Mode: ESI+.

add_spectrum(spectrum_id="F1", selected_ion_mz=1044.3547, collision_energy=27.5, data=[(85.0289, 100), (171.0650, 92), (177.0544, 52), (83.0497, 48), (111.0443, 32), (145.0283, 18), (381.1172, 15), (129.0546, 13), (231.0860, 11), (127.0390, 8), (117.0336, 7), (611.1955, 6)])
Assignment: Ion formula probably C46H62NO26+.
Peak assignments: 381.1172 C18H21O9+; 231.0860 C10H15O6+; 177.0544 C10H9O3+; 171.0650 C8H11O4+; 145.0283 C9H5O2+; 129.0546 C6H9O3+; 127.0390 C6H7O3+; 117.0336 C8H5O+; 111.0443 C6H7O2+; 85.0289 C4H5O2+; 83.0497 C5H7O+

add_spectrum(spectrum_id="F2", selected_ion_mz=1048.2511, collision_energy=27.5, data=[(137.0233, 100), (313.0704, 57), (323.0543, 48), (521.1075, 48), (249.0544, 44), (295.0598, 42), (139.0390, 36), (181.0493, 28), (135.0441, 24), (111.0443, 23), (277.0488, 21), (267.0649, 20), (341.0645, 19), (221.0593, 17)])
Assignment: Small ions: 139.0390 C7H7O3+, 111.0443 C6H7O2+.

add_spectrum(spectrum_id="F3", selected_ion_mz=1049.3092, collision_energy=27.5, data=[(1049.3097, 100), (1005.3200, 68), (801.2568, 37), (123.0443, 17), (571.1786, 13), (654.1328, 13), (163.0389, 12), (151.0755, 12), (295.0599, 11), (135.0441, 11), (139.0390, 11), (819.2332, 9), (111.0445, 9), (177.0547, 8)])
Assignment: Losses from the precursor: CO2 to 1005.3200. Small ions: 139.0390 C7H7O3+, 123.0443 C7H7O2+, 111.0445 C6H7O2+.

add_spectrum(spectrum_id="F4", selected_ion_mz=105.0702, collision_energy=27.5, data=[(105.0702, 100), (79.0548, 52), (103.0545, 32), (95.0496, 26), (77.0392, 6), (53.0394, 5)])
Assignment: Ion formula C8H9+; adduct and structure open.

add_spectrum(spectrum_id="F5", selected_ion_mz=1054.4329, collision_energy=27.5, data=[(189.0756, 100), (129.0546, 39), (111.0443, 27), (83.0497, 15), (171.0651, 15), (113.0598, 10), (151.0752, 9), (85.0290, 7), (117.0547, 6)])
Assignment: Small ions: 129.0546 C6H9O3+, 117.0547 C5H9O3+, 113.0598 C6H9O2+, 111.0443 C6H7O2+, 85.0290 C4H5O2+, 83.0497 C5H7O+.

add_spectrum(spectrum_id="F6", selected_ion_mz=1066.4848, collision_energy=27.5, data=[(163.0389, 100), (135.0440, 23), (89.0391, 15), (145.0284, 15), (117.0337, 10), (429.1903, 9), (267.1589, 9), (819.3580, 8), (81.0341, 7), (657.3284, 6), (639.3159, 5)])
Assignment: Small ions: 89.0391 C7H5+, 81.0341 C5H5O+.

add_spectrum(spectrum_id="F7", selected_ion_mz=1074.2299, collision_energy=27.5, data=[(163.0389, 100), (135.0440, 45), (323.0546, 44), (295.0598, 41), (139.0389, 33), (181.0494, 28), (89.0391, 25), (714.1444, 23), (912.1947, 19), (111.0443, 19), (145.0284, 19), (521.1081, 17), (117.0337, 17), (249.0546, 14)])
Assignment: Small ions: 139.0389 C7H7O3+, 111.0443 C6H7O2+, 89.0391 C7H5+.

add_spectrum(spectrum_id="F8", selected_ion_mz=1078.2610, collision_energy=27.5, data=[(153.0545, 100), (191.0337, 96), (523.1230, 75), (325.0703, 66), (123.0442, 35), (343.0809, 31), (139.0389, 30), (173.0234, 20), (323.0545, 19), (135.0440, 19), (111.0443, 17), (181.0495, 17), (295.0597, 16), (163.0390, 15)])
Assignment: Small ions: 153.0545 C8H9O3+, 139.0389 C7H7O3+, 123.0442 C7H7O2+, 111.0443 C6H7O2+.

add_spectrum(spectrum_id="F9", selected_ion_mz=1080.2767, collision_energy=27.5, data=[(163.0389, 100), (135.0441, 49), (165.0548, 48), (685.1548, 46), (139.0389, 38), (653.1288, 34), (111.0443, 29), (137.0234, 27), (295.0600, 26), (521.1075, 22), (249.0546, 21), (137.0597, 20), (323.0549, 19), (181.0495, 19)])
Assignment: Small ions: 139.0389 C7H7O3+, 111.0443 C6H7O2+.

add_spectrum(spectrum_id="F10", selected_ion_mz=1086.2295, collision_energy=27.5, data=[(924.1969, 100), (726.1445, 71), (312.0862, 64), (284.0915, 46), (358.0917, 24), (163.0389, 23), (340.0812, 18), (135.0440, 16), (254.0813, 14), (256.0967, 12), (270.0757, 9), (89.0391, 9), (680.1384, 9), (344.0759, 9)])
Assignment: Small ions: 89.0391 C7H5+.

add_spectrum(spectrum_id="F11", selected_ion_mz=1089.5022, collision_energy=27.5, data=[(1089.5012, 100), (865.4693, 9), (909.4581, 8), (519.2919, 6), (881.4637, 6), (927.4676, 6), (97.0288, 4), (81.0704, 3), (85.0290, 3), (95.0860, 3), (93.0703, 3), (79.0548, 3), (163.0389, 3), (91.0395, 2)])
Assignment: Small ions: 97.0288 C5H5O2+, 95.0860 C7H11+, 93.0703 C7H9+, 91.0395 C3H7O3+, 85.0290 C4H5O2+, 81.0704 C6H9+, 79.0548 C6H7+.

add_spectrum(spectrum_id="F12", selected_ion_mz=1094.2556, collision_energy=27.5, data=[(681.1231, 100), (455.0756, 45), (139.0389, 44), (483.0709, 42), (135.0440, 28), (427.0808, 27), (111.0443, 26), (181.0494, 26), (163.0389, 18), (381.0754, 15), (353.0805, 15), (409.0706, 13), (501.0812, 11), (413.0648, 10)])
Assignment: Ion formula probably C54H48NO24+.
Peak assignments: 681.1231 C36H25O14+; 501.0812 C27H17O10+; 409.0706 C25H13O6+; 181.0494 C9H9O4+; 163.0389 C9H7O3+; 139.0389 C7H7O3+; 135.0440 C8H7O2+; 111.0443 C6H7O2+

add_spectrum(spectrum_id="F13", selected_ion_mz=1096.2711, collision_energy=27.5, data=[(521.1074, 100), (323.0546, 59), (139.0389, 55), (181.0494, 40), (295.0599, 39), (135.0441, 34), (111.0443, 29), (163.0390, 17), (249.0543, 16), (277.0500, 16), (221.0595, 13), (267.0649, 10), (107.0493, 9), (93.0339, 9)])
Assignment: Ion C54H50NO24+, likely [M+NH4]+ of C54H46O24; structure open.
Peak assignments: 323.0546 C18H11O6+; 295.0599 C17H11O5+; 277.0500 C17H9O4+; 267.0649 C16H11O4+; 249.0543 C16H9O3+; 221.0595 C15H9O2+; 181.0494 C9H9O4+; 163.0390 C9H7O3+; 139.0389 C7H7O3+; 135.0441 C8H7O2+; 111.0443 C6H7O2+; 107.0493 C7H7O+; 93.0339 C6H5O+

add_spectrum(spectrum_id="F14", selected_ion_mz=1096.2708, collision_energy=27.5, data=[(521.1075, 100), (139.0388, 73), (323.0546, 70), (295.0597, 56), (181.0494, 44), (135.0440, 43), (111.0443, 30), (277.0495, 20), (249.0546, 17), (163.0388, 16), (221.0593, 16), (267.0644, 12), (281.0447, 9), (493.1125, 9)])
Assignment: Ion C54H50NO24+, likely [M+NH4]+ of C54H46O24; structure open.
Peak assignments: 493.1125 C26H21O10+; 323.0546 C18H11O6+; 295.0597 C17H11O5+; 281.0447 C16H9O5+; 277.0495 C17H9O4+; 249.0546 C16H9O3+; 221.0593 C15H9O2+; 181.0494 C9H9O4+; 163.0388 C9H7O3+; 139.0388 C7H7O3+; 135.0440 C8H7O2+; 111.0443 C6H7O2+

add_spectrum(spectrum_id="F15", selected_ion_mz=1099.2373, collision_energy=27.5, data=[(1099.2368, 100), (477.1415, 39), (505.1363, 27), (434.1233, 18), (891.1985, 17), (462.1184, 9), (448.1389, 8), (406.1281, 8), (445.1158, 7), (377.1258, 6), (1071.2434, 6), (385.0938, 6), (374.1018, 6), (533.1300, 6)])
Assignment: Losses from the precursor: CO to 1071.2434.

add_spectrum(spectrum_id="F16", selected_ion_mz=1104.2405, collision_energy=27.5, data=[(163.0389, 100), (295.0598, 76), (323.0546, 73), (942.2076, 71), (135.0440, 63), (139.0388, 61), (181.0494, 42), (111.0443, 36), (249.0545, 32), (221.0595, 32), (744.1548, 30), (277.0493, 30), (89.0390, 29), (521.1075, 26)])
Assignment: Small ions: 139.0388 C7H7O3+, 111.0443 C6H7O2+, 89.0390 C7H5+.

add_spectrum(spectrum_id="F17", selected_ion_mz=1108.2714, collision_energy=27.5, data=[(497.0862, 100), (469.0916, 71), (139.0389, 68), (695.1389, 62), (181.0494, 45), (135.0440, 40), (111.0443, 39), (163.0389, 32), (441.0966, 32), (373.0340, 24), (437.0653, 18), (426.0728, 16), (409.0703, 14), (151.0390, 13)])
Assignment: Small ions: 139.0389 C7H7O3+, 111.0443 C6H7O2+.

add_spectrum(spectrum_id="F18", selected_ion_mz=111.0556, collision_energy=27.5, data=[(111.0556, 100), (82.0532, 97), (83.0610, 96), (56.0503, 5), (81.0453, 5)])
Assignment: [M+H]+ of C5H6N2O, probably Imidazole-4-acetaldehyde, O=CCc1c[nH]cn1.
Structure candidates for C5H6N2O [M+H]+, most likely first: Imidazole-4-acetaldehyde, O=CCc1c[nH]cn1, p=0.82; something else, p=0.18
Peak assignments: 111.0556 C5H7N2O+ precursor; 83.0610 C4H7N2+ loss of CO; 81.0453 C4H5N2+ loss of CH2O; 56.0503 C3H6N+ loss of C2HNO

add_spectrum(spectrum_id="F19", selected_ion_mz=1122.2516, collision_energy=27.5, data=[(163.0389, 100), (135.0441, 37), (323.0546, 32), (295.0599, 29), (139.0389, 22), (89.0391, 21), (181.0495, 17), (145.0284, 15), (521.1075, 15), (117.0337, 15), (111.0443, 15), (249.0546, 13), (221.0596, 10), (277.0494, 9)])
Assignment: Small ions: 139.0389 C7H7O3+, 111.0443 C6H7O2+, 89.0391 C7H5+.

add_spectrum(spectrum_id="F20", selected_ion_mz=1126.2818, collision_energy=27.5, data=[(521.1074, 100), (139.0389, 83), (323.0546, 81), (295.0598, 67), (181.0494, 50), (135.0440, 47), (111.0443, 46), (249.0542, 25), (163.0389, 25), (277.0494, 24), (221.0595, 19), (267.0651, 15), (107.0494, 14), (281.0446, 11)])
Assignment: Small ions: 139.0389 C7H7O3+, 111.0443 C6H7O2+, 107.0494 C7H7O+.

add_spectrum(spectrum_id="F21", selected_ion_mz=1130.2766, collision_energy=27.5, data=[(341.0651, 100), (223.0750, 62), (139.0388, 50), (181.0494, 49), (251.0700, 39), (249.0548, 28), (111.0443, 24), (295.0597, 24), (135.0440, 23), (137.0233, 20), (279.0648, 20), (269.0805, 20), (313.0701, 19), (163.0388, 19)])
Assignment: Small ions: 139.0388 C7H7O3+, 111.0443 C6H7O2+.

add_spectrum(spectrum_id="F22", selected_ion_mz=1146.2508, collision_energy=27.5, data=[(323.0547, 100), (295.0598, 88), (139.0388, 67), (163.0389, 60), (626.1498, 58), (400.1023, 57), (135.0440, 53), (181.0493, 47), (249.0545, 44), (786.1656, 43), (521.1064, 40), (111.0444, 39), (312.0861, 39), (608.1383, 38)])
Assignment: Small ions: 139.0388 C7H7O3+, 111.0444 C6H7O2+.

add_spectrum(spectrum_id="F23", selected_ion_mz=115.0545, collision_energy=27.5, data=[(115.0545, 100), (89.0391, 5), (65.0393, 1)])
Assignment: Ion formula C9H7+; adduct and structure open.
Peak assignments: 115.0545 C9H7+ precursor; 89.0391 C7H5+ loss of C2H2; 65.0393 C5H5+ loss of C4H2

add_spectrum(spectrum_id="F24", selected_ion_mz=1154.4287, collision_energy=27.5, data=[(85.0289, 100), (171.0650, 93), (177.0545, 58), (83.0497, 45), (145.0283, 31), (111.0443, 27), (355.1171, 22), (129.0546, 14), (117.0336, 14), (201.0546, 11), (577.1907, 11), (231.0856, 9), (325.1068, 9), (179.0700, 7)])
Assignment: Small ions: 129.0546 C6H9O3+, 111.0443 C6H7O2+, 85.0289 C4H5O2+, 83.0497 C5H7O+.

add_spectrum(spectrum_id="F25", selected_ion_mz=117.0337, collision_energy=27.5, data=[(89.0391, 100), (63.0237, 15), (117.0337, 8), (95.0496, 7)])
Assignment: Ion formula probably C8H5O+.
Peak assignments: 117.0337 C8H5O+ precursor; 89.0391 C7H5+ loss of CO; 63.0237 C5H3+ loss of C3H2O

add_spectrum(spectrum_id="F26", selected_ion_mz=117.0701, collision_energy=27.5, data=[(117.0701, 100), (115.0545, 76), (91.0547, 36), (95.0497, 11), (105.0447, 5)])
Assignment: Ion formula C9H9+; adduct and structure open.

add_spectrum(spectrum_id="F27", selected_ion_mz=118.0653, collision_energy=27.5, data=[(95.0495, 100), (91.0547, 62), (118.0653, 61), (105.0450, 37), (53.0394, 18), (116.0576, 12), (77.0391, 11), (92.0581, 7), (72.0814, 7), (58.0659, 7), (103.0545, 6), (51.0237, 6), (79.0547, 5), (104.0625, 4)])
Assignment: Losses from the precursor: HCN to 91.0547. Small ions: 103.0545 C8H7+, 91.0547 C7H7+, 77.0391 C6H5+. Possible markers: 91.0547 (benzyl or tropylium).

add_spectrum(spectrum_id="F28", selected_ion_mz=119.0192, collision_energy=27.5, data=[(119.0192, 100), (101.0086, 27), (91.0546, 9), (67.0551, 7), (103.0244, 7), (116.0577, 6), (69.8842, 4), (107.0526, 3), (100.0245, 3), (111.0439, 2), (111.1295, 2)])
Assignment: Probably not a sample metabolite as such: magnesium adduct ion, MgC2H7O4+.

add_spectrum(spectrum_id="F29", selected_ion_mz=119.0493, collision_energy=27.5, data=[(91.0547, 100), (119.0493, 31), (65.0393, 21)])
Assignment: Ion formula C8H7O+; adduct and structure open.
Structure candidates, most likely first: Phenylacetic acid, O=C(O)Cc1ccccc1 as [M+H-H2O]+, p=0.30; 4-ethenylidenecyclohexa-2,5-dien-1-one, C=C=C1C=CC(=O)C=C1 as [M+H]+, p=0.04; something else, p=0.66
Peak assignments: 119.0493 C8H7O+ precursor; 91.0547 C7H7+ loss of CO; 65.0393 C5H5+ loss of C3H2O
